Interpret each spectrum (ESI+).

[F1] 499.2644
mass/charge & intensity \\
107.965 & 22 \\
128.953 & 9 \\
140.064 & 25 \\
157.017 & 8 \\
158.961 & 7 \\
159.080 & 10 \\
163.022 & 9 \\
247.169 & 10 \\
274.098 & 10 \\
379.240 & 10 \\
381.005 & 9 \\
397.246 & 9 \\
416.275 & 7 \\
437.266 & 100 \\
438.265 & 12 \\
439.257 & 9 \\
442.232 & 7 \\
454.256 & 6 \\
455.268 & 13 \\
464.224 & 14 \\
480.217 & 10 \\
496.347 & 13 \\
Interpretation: Ion formula probably C27H40NaO7+. A better scan would help confirm this. (p = 0.71). tR 6.0 min.
Peaks:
159.080 = C11H11O+
163.022 = C3H8NaO6+
247.169 = C16H23O2+
437.266 = C26H38NaO4+ loss of CH2O3

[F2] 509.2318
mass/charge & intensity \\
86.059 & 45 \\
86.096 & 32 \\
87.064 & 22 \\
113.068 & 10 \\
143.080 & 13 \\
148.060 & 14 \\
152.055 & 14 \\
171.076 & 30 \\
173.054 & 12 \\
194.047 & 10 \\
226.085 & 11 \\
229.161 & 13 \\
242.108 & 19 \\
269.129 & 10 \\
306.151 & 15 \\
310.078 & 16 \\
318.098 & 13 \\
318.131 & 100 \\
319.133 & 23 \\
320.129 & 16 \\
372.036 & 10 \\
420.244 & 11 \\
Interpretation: Precursor loses C8H13NO5 to 306.151. Small ions: 171.076 C7H11N2O3+, 86.096 C5H12N+. Often a marker: 86.096 (leucine or isoleucine immonium); isomers are possible. tR 1.5 min.

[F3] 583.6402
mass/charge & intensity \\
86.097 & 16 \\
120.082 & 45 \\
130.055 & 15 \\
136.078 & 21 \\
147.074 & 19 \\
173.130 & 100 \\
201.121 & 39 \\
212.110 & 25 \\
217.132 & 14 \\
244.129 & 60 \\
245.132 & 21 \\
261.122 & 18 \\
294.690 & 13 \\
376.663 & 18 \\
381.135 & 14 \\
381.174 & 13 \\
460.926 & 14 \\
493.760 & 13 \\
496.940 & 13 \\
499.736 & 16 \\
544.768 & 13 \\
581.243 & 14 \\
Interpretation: Small ions: 120.082 C8H10N+, 86.097 C5H12N+. Often a marker: 120.082 (phenylalanine immonium), 86.097 (leucine or isoleucine immonium); isomers are possible. tR 3.2 min.

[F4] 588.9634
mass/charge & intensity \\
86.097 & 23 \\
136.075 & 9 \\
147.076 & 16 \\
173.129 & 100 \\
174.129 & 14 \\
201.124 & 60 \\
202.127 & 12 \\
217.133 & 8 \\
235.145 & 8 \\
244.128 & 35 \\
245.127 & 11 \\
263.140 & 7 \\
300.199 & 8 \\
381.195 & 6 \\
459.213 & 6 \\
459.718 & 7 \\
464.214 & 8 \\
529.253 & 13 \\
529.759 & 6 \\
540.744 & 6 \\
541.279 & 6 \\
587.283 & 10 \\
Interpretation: Small ions: 147.076 C5H11N2O3+, 86.097 C5H12N+. Often a marker: 86.097 (leucine or isoleucine immonium); isomers are possible. tR 3.2 min.

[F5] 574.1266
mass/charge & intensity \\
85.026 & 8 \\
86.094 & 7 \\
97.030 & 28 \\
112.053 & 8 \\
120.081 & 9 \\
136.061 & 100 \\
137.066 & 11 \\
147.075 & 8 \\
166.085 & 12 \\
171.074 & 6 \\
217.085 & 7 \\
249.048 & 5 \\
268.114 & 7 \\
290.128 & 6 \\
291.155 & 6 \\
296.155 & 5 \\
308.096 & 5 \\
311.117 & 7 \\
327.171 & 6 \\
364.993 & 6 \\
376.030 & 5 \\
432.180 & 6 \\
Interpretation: Likely formula C19H24N7O12P ([M+H]+, ion C19H25N7O12P+). A better scan would help confirm this. (p = 0.70). tR 1.1 min.
Ranked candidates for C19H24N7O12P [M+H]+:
Nc1ncnc2c1ncn2C1OC(CO)C(OP(=O)(O)OCC2OC(n3ccc(=O)[nH]c3=O)C(O)C2O)C1O, p=0.15
Uridylyladenosine, Nc1ncnc2c1ncn2C1OC(COP(=O)(O)OC2C(CO)OC(n3ccc(=O)[nH]c3=O)C2O)C(O)C1O, p=0.13
Nc1ncnc2c1ncn2C1OC(COP(=O)(O)OC2C(O)C(CO)OC2n2ccc(O)nc2=O)C(O)C1O, p=0.06
Nc1ncnc2c1ncn2C1OC(CC2(n3ccc(=O)[nH]c3=O)OC(COP(=O)(O)O)C(O)C2O)C(O)C1O, p=0.03
other, p=0.63
Peaks:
120.081 = C8H10N+

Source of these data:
Source: Cutibacterium acnes
MS platform: maXis
Extract: methanol
Material: bacterial culture
Method: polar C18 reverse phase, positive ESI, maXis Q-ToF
Medium: fecal culture medium with bile salts
Strain: Propionibacterium acnes HL036PA1
Time: 72 h anaerobic incubation
Data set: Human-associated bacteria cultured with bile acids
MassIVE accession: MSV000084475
